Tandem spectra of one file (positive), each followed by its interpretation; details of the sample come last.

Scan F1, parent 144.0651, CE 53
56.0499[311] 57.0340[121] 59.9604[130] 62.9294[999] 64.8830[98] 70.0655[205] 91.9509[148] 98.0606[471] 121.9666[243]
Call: Tentative composition C6H10NO3+. Some main peaks are unassigned, so the spectrum may be mixed. tR 4.6 min.

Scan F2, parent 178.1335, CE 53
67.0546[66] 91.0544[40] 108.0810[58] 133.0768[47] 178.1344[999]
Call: Likely formula C10H15N3 ([M+H]+, ion C10H16N3+). tR 4.5 min.
Peak formulas, by exact mass: 178.1344 C10H16N3+ precursor; 133.0768 C8H9N2+ loss of C2H7N; 108.0810 C7H10N+ loss of C3H6N2; 91.0544 C7H7+ loss of C3H9N3; 67.0546 C5H7+
Candidates for C10H15N3 [M+H]+, with the chance of each: Bethanidine, CN=C(NC)NCc1ccccc1: 34%; 1-(dimethylamino)-5-ethyl-4H-pyridine-2-carbonitrile, CCC1=CN(N(C)C)C(C#N)=CC1: 4%; something else: 62%

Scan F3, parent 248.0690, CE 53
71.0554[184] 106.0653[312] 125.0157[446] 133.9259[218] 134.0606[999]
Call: No annotation. tR 4.6 min.

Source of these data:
Species: Rattus norvegicus
Acquired on: Thermo Q Exactive Orbitrap
Sample metadata: health: control (group housed); time: 3 weeks treatment; treatment: fluoxetine; material: serum; dose: 15 mg/kg/day; chromatography: HILIC; SeQuant ZIC-HILIC (150 x 2.1mm,5um)
Study: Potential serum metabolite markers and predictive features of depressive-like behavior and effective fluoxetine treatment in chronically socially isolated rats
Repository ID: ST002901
